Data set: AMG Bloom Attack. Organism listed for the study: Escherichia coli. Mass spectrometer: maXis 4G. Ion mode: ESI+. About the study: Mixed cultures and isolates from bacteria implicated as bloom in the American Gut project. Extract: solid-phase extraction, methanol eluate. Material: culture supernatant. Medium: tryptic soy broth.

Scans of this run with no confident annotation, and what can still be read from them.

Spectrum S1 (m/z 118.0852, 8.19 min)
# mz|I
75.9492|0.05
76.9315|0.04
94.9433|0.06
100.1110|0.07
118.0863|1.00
Tentative composition C5H12NO2+. A better scan would help confirm this.

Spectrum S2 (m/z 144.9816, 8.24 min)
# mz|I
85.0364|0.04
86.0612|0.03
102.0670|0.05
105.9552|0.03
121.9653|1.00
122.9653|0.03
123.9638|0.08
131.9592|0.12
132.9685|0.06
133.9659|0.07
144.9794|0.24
Reads as inorganic or metal-containing ion. (p = 0.80)

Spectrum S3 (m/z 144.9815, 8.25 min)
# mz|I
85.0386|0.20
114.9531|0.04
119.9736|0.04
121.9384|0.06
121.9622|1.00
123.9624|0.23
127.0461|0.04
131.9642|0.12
Reads as inorganic or metal-containing ion. (p = 0.80)

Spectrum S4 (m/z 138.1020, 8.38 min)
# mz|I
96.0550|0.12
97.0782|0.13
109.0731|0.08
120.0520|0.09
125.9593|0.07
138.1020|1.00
Tentative composition C7H12N3+.

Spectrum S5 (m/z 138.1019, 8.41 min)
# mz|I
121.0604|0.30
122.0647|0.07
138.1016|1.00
Tentative composition C7H12N3+. A better scan would help confirm this.

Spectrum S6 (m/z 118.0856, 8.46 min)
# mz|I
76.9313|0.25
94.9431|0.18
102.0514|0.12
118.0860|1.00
Tentative composition C5H12NO2+. A better scan would help confirm this.

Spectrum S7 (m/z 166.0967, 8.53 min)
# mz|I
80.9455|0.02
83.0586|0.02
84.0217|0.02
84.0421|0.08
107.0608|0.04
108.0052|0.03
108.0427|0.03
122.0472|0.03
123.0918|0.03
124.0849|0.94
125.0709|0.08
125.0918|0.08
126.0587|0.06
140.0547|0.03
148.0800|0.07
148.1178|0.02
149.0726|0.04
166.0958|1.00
Likely formula C8H11N3O ([M+H]+, ion C8H12N3O+). A better scan would help confirm this. (p = 0.87).
Peak assignments: m/z 166.0958 C8H12N3O+ precursor; m/z 125.0709 C6H9N2O+; m/z 124.0849 C6H10N3+; m/z 107.0608 C6H7N2+
Structure candidates for C8H11N3O [M+H]+, most likely first: N-(2,5-dimethylpyrimidin-4-yl)acetamide, CC(=O)Nc1nc(C)ncc1C (in silico) 0.07; N-(4,6-dimethylpyrimidin-2-yl)acetamide, CC(=O)Nc1nc(C)cc(C)n1 0.03; not listed 0.90

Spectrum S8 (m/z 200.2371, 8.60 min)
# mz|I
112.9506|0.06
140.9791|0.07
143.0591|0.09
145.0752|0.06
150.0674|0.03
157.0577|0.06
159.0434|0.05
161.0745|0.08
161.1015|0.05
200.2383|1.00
Tentative composition C13H30N+.

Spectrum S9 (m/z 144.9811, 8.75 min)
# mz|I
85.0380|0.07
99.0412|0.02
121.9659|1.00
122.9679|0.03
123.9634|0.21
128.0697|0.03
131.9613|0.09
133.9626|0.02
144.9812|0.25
Reads as inorganic or metal-containing ion. (p = 0.80)

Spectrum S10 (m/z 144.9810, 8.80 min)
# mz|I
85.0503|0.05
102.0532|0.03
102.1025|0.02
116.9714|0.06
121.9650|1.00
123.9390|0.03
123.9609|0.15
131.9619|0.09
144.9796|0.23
Reads as inorganic or metal-containing ion. (p = 0.80)

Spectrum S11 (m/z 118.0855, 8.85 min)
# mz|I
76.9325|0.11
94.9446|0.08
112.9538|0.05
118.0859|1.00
Composition C5H12NO2+; not identified further. A better scan would help confirm this.

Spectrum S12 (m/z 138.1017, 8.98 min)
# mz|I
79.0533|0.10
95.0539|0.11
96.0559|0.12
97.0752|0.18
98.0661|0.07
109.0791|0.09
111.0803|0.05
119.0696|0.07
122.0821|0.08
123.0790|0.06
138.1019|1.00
Tentative composition C7H12N3+. (p = 0.85).
Peak assignments: m/z 138.1019 C7H12N3+ precursor; m/z 97.0752 C5H9N2+; m/z 96.0559 C4H6N3+; m/z 79.0533 C6H7+

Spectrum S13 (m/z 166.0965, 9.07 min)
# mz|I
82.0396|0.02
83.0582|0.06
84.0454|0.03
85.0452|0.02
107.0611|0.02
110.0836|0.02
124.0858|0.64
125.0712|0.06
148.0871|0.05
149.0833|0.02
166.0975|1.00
Likely formula C8H11N3O ([M+H]+, ion C8H12N3O+). (p = 0.89).
Peak assignments: m/z 166.0975 C8H12N3O+ precursor; m/z 148.0871 C8H10N3+; m/z 125.0712 C6H9N2O+; m/z 124.0858 C6H10N3+; m/z 84.0454 C4H6NO+
Structure candidates for C8H11N3O [M+H]+, most likely first: CC(=O)Nc1ccc(C)c(N)n1 (in silico) 0.08; CC(=O)Nc1cc(C)cc(N)n1 (in silico) 0.04; CC(=O)Nc1nc(N)ccc1C (in silico) 0.03; not listed 0.85

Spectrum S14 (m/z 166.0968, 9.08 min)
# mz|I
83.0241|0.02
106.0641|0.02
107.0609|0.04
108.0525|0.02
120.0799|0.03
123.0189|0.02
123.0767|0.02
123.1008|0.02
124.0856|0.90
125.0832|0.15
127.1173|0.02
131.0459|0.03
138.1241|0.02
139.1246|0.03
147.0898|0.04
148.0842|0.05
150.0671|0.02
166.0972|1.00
Likely formula C8H11N3O ([M+H]+, ion C8H12N3O+). (p = 0.85).
Peak assignments: m/z 166.0972 C8H12N3O+ precursor; m/z 124.0856 C6H10N3+; m/z 107.0609 C6H7N2+
Structure candidates for C8H11N3O [M+H]+, most likely first: N-(2,5-dimethylpyrimidin-4-yl)acetamide, CC(=O)Nc1nc(C)ncc1C (in silico) 0.09; CC(=O)Nc1cnc(C)nc1C (in silico) 0.04; CC(=O)Nc1nc(C)cnc1C (in silico) 0.04; not listed 0.83

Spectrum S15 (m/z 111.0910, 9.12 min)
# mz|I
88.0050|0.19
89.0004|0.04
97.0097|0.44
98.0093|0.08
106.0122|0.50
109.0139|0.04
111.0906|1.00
Tentative composition C6H11N2+. A better scan would help confirm this.

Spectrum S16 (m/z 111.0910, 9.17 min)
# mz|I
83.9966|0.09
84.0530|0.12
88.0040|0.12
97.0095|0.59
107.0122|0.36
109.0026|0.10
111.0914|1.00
Tentative composition C6H11N2+. A better scan would help confirm this.

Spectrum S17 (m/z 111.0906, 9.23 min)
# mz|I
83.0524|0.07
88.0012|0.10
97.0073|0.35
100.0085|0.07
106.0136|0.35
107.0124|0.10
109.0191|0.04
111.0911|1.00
Tentative composition C6H11N2+.

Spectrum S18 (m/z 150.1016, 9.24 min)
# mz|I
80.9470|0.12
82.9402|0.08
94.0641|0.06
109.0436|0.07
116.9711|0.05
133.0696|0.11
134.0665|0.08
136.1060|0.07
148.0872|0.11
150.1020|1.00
Tentative composition C8H12N3+. A better scan would help confirm this.

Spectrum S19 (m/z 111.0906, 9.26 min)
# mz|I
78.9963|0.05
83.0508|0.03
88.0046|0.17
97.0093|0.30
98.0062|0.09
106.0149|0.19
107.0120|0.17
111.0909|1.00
Tentative composition C6H11N2+.

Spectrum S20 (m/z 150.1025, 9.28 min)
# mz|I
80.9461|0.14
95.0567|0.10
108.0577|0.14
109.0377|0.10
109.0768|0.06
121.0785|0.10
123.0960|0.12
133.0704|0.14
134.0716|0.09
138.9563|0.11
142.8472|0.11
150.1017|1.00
Tentative composition C8H12N3+. A better scan would help confirm this.

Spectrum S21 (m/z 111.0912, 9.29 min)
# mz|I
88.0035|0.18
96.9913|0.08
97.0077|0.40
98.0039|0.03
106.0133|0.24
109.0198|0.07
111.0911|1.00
Tentative composition C6H11N2+. A better scan would help confirm this.

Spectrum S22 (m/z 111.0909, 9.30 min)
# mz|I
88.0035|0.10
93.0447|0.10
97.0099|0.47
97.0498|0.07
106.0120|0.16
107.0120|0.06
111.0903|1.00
Tentative composition C6H11N2+. A better scan would help confirm this.

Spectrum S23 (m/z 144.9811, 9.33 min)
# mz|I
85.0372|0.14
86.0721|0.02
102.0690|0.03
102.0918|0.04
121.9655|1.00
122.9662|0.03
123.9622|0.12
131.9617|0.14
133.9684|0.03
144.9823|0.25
Reads as inorganic or metal-containing ion. (p = 0.80)

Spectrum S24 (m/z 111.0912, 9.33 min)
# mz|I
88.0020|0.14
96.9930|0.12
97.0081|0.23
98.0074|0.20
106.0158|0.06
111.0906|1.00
Tentative composition C6H11N2+. A better scan would help confirm this.

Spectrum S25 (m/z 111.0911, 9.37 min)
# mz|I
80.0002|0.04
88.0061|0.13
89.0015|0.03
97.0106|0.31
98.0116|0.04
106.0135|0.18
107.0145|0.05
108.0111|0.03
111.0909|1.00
Tentative composition C6H11N2+. A better scan would help confirm this.
